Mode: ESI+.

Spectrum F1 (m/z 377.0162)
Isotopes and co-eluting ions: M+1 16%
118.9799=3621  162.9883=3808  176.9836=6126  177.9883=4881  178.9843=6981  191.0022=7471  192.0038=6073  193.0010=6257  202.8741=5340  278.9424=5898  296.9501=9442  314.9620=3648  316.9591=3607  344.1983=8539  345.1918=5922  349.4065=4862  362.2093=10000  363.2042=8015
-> Reads as inorganic or metal-containing ion. A better scan would help confirm this. Observed at 1021 s. Energy setting: 32.

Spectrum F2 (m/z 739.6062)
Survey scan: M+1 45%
381.2976=10000(C21H42NaO4+)
-> Likely the lipid MG 18:0 (C21H42O4, [2M+Na]+). This ion alone may not settle the call. Observed at 1001 s. Energy setting: 32.

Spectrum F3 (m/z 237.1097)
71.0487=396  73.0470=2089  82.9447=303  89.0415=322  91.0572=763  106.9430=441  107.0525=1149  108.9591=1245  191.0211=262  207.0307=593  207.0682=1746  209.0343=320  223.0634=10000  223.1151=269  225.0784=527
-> Reads as siloxane background ion. The spectrum may be mixed. Observed at 989 s. Energy setting: 32.

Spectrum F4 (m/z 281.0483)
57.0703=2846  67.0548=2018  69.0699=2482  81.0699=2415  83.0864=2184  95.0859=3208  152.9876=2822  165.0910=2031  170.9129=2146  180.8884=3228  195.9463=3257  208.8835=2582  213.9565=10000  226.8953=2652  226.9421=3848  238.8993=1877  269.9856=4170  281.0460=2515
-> Reads as inorganic or metal-containing ion. A better scan would help confirm this. The spectrum may be mixed. Observed at 982 s. Energy setting: 32.

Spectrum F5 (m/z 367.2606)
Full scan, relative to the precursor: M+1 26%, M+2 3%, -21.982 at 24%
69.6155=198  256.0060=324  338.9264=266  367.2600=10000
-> Composition C23H36NaO2+; not identified further. This ion alone may not settle the call. Observed at 1027 s. Energy setting: 32.

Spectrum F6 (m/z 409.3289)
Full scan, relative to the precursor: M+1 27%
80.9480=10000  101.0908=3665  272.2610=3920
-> Best ion formula, uncertain: C23H46NaO4+. This ion alone may not settle the call. Observed at 1030 s. Energy setting: 32.

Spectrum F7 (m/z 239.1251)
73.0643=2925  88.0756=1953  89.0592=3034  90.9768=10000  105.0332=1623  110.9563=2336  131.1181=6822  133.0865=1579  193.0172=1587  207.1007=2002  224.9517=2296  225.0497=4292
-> Low-mass fragments fit 133.0865 C6H13O3+, 131.1181 C6H15N2O+, 88.0756 C4H10NO+. Commonly read as 133.0865 (polyethylene glycol unit), though other structures fit. The spectrum may be mixed. Observed at 1030 s. Energy setting: 32.

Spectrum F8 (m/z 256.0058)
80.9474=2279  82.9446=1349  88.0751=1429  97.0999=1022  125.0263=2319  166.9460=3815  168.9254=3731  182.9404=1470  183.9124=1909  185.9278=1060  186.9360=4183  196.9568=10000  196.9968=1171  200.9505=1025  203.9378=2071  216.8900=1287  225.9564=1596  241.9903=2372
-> Reads as inorganic or metal-containing ion. Observed at 986 s. Energy setting: 32.

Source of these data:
Species: Homo sapiens
Mass spectrometer: Thermo Q Exactive HF-X Orbitrap
Study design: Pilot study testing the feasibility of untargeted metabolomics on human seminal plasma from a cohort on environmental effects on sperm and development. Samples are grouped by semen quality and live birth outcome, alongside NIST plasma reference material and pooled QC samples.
This injection: material: seminal plasma; clinical group: low semen quality; birth outcome: Not-live birth; chromatography: Reversed phase; Acquity UPLC HSS T3 C18 (100 x 2.1mm, 1.8um)
Dataset: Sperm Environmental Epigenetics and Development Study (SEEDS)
